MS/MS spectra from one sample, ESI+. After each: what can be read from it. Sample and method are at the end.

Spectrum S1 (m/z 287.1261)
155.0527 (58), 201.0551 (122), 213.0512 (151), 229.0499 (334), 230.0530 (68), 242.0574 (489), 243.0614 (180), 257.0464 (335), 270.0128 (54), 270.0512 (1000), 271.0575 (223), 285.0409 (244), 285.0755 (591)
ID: Tentative composition C15H20NaO4+. This scan alone may not settle the call. Much of the strong signal is not assigned to this ion. Retention time: 268 s.

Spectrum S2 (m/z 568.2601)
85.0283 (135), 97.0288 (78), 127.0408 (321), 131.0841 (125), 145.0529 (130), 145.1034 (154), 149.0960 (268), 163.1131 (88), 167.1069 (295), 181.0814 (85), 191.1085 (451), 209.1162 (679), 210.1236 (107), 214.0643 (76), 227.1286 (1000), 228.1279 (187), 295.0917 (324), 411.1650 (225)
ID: By mass alone: 149.0960 C10H13O+, 97.0288 C5H5O2+, 85.0283 C4H5O2+. Retention time: 185 s.

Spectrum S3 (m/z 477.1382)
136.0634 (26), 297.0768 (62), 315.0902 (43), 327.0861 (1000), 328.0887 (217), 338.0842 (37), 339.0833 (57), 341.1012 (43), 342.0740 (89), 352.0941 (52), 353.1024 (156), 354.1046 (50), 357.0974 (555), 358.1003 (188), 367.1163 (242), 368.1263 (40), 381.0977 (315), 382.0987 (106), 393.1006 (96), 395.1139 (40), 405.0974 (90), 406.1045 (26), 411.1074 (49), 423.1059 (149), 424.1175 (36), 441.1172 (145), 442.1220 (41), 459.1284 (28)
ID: Losses from the precursor: 2 H2O to 441.1172, 3 H2O to 423.1059. [M+H]+ of C23H24O11; probably COc1cc(-c2cc(=O)c3c(O)c(C4OC(CO)C(O)C(O)C4O)c(OC)cc3o2)ccc1O or a near isomer. (p = 0.82). Retention time: 236 s.

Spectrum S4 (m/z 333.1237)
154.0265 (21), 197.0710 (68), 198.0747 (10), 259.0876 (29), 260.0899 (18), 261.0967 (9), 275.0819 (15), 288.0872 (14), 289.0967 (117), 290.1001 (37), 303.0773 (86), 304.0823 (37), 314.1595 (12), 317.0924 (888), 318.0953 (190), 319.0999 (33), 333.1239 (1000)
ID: C20H17N2O3+; most likely C20H16N2O3 as [M+H]+. No structure assigned. (p = 0.89). Retention time: 222 s.

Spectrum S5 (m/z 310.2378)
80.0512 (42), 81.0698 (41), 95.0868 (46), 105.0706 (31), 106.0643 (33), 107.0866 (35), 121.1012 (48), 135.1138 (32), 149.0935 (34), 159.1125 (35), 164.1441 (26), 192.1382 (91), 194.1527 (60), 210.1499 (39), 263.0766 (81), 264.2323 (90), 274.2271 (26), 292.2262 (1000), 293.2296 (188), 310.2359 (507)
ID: Tentative formulas, best first: C18H32NO3+ (51% of fragment height). If right, neutral C18H31NO3, [M+H]+. Retention time: 280 s.

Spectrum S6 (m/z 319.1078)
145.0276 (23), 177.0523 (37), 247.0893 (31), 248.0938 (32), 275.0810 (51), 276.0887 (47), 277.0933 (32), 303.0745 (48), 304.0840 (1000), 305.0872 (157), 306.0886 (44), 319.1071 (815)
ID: Tentative composition C19H15N2O3+. (p = 0.73). Retention time: 201 s.

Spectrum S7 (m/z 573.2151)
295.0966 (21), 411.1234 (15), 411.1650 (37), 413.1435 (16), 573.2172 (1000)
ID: C24H38NaO14+; most likely C24H38O14 as [M+Na]+. No structure assigned. Another ion of the same compound would help confirm this. (p = 0.81). Retention time: 181 s.

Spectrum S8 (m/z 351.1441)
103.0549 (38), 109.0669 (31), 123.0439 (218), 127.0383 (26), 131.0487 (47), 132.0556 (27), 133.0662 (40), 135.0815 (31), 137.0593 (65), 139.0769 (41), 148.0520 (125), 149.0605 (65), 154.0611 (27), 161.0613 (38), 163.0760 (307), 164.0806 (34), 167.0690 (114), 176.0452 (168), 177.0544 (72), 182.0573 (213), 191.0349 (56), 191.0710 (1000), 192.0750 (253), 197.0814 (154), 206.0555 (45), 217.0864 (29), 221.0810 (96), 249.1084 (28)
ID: C18H23O7+; most likely C18H22O7 as [M+H]+. No structure assigned. (p = 0.85). Retention time: 251 s.

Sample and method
Source given for the study: food metagenome
Acquired on: maXis
Run details: extract: ethanol-water; material: food; method: C18 reverse phase, positive ESI, maXis Impact HD
Data set: GFOP - Food - Plate1-26;28
